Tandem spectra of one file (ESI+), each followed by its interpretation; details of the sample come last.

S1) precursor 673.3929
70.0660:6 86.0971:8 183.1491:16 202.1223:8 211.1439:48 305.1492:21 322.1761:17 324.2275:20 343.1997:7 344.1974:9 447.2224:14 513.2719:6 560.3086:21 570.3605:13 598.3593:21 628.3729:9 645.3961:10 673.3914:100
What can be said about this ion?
Mass differences fit CH3NO to 628.3729, C2H5NO2 to 598.3593. Fragments with one fitting formula: 86.0971 C5H12N+, 70.0660 C4H8N+. Eluted at 316 s.

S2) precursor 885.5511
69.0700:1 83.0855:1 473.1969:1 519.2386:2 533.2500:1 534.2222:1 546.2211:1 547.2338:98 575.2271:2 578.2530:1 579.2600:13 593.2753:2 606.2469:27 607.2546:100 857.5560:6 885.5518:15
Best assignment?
[M+H]+ of C55H72N4O6; a weak lead is Pheophytin-b, C=Cc1c(C)c2cc3nc(c4c5[nH]c(cc6nc(cc1[nH]2)C(C=O)=C6CC)c(C)c5C(=O)C4C(=O)OC)C(CCC(=O)OCC=C(C)CCCC(C)CCCC(C)CCCC(C)C)C3C or something close to it. Class: Tetrapyrroles and derivatives. Eluted at 462 s.
Annotated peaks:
885.5518 C55H73N4O6+ (precursor)
857.5560 C54H73N4O5+ (CO lost)
607.2546 C35H35N4O6+
606.2469 C35H34N4O6+•
579.2600 C34H35N4O5+
547.2338 C33H31N4O4+
Candidates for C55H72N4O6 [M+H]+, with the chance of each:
Pheophytin-b, C=Cc1c(C)c2cc3nc(c4c5[nH]c(cc6nc(cc1[nH]2)C(C=O)=C6CC)c(C)c5C(=O)C4C(=O)OC)C(CCC(=O)OCC=C(C)CCCC(C)CCCC(C)CCCC(C)C)C3C (0.67)
none of these (0.33)

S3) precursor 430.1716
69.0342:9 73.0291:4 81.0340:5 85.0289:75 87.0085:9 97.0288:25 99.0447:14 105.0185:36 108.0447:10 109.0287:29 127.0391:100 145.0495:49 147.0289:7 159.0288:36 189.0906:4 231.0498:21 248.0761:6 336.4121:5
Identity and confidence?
[M+NH4]+ of C19H24O10; a weak lead is C=CCc1ccc(OC2OC(COC(=O)CC(=O)O)C(O)C(O)C2O)c(OC)c1 or something close to it. Eluted at 330 s.
Annotated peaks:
248.0761 C9H14NO7+ (C10H14O3 lost)
231.0498 C9H11O7+ (C10H17NO3 lost)
189.0906 C12H13O2+
159.0288 C6H7O5+
147.0289 C5H7O5+
145.0495 C6H9O4+
127.0391 C6H7O3+
109.0287 C6H5O2+
105.0185 C3H5O4+
99.0447 C5H7O2+
97.0288 C5H5O2+
87.0085 C3H3O3+
85.0289 C4H5O2+
81.0340 C5H5O+
73.0291 C3H5O2+
69.0342 C4H5O+
Candidates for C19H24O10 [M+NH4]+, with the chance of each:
C=CCc1ccc(OC2OC(COC(=O)CC(=O)O)C(O)C(O)C2O)c(OC)c1 (0.26)
none of these (0.74)

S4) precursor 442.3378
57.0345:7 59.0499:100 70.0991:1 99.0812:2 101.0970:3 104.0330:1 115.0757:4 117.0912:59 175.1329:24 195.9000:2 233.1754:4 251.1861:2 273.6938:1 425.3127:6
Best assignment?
Likely PPG (7), CC(O)COC(C)COC(C)COC(C)COC(C)COC(C)COC(C)CO (C21H44O8, [M+NH4]+). Class: Organooxygen compounds. Eluted at 369 s.
Annotated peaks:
425.3127 C21H45O8+ (NH3 lost)
233.1754 C12H25O4+
175.1329 C9H19O3+
117.0912 C6H13O2+
59.0499 C3H7O+
57.0345 C3H5O+
Candidates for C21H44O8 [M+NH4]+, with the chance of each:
PPG (7), CC(O)COC(C)COC(C)COC(C)COC(C)COC(C)COC(C)CO (0.86)
CC(O)COCC(C)OCC(C)OCC(C)OCC(C)OCC(C)OCC(C)O (0.03)
none of these (0.11)

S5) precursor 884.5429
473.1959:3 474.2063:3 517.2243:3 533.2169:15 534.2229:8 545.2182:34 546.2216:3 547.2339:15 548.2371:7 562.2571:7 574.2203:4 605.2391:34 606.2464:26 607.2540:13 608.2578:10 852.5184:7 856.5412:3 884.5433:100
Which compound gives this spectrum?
Tentative composition C55H71N4O6+. What was isolated is the M+1 isotope of that ion. Eluted at 471 s.

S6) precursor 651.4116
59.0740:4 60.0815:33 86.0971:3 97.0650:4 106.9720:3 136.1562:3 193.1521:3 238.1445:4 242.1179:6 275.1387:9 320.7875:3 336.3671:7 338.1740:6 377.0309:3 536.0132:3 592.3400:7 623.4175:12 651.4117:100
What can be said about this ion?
Mass differences fit CO to 623.4175, C3H9N to 592.3400. Fragments with one fitting formula: 97.0650 C6H9O+, 86.0971 C5H12N+, 60.0815 C3H10N+. Eluted at 396 s.

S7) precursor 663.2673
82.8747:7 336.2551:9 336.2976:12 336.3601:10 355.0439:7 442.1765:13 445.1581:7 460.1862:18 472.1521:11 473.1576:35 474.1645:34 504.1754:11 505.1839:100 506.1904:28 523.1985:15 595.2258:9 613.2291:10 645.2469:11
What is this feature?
Tentative composition C34H39N4O10+. Eluted at 316 s.
Annotated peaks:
613.2291 C33H33N4O8+ (CH6O2 lost)
523.1985 C29H31O9+ (C5H8N4O lost)
504.1754 C27H26N3O7+ (C7H13NO3 lost)
474.1645 C26H24N3O6+ (C8H15NO4 lost)
472.1521 C26H22N3O6+ (C8H17NO4 lost)
460.1862 C26H26N3O5+
445.1581 C17H25N4O10+
442.1765 C26H24N3O4+

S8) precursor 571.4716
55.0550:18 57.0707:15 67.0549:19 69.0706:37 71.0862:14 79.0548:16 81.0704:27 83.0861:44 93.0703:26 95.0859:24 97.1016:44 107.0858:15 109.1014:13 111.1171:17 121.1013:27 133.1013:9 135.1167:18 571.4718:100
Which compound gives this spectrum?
Tentative composition C37H63O4+. Eluted at 471 s.
Annotated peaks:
571.4718 C37H63O4+ (precursor)
135.1167 C10H15+
133.1013 C10H13+
121.1013 C9H13+
111.1171 C8H15+
109.1014 C8H13+
107.0858 C8H11+
97.1016 C7H13+
95.0859 C7H11+
93.0703 C7H9+
83.0861 C6H11+
81.0704 C6H9+
79.0548 C6H7+
71.0862 C5H11+
69.0706 C5H9+
67.0549 C5H7+
57.0707 C4H9+
55.0550 C4H7+

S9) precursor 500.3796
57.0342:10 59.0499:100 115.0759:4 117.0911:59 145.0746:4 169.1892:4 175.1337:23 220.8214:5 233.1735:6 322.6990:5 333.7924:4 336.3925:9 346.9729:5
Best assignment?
Likely PPG (8), CC(O)COC(C)COC(C)COC(C)COC(C)COC(C)COC(C)COC(C)CO (C24H50O9, [M+NH4]+). Class: Organooxygen compounds. Eluted at 400 s.
Annotated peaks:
175.1337 C9H19O3+
117.0911 C6H13O2+
59.0499 C3H7O+
57.0342 C3H5O+
Candidates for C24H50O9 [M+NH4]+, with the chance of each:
PPG (8), CC(O)COC(C)COC(C)COC(C)COC(C)COC(C)COC(C)COC(C)CO (0.71)
CC(O)COC(C)COC(C)COC(C)COCC(C)OCC(C)OCC(C)OCC(C)O (0.06)
none of these (0.23)

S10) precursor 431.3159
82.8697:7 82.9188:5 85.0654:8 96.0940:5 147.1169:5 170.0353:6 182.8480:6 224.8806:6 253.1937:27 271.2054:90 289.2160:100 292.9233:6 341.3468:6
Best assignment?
Ion C27H43O4+, likely [M+H]+ of C27H42O4; structure open. Eluted at 349 s.
Annotated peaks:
289.2160 C19H29O2+ (C8H14O2 lost)
271.2054 C19H27O+ (C8H16O3 lost)
147.1169 C11H15+
85.0654 C5H9O+
Candidates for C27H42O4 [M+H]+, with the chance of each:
1beta-Hydroxycrabbogenin, C=C1CCC2(OC1)OC1CC3C4CCC5CC(O)CC(O)C5(C)C4CCC3(C)C1C2C (0.10)
CC1C2C(CC3C4CCC5CC(O)CCC5(C)C4C=CC32C)OC12CCC(C)(O)CO2 (0.03)
none of these (0.87)

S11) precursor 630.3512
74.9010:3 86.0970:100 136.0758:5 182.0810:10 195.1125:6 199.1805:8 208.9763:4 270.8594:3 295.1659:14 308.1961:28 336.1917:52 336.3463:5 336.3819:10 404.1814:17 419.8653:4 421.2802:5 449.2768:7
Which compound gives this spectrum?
Fragments with one fitting formula: 136.0758 C8H10NO+, 86.0970 C5H12N+. Eluted at 334 s.

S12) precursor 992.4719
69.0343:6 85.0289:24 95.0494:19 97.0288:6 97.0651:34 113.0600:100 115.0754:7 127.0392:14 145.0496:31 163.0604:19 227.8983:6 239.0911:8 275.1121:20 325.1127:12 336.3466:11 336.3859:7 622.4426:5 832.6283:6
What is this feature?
Tentative composition C46H74NO22+. Eluted at 333 s.
Annotated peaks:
325.1127 C12H21O10+
275.1121 C12H19O7+
239.0911 C12H15O5+
163.0604 C6H11O5+
145.0496 C6H9O4+
127.0392 C6H7O3+
115.0754 C6H11O2+
113.0600 C6H9O2+
97.0651 C6H9O+
97.0288 C5H5O2+
95.0494 C6H7O+
85.0289 C4H5O2+
69.0343 C4H5O+

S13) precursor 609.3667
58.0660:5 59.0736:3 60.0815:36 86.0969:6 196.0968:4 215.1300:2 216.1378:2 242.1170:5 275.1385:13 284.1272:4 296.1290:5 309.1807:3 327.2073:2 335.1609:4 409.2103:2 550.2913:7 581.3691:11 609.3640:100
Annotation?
Fragments with one fitting formula: 86.0969 C5H12N+, 60.0815 C3H10N+. Eluted at 337 s.

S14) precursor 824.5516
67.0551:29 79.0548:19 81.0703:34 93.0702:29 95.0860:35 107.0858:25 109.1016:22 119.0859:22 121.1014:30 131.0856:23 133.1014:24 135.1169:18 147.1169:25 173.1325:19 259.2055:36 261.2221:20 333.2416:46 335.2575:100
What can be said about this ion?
Fragments with one fitting formula: 173.1325 C13H17+, 147.1169 C11H15+, 135.1169 C10H15+, 133.1014 C10H13+, 131.0856 C10H11+, 121.1014 C9H13+, 119.0859 C9H11+, 109.1016 C8H13+, 107.0858 C8H11+, 95.0860 C7H11+, 93.0702 C7H9+, 81.0703 C6H9+, 79.0548 C6H7+, 67.0551 C5H7+. Eluted at 440 s.

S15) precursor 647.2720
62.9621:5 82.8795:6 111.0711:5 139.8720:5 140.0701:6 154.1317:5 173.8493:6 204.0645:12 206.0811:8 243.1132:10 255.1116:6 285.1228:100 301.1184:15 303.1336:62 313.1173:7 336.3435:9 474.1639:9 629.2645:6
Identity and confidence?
Tentative composition C33H43O13+. This scan alone may not settle the call. Much of the strong signal is not assigned to this ion. Eluted at 323 s.

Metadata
Organism: Notocactus
Mass spectrometer: Orbitrap Fusion
Study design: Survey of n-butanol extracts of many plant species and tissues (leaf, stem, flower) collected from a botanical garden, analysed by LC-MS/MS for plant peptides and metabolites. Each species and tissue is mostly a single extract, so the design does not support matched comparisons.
Material: leaf
Setting: botanical garden, adult live plants
Project: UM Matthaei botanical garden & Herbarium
Keywords: Plant peptides
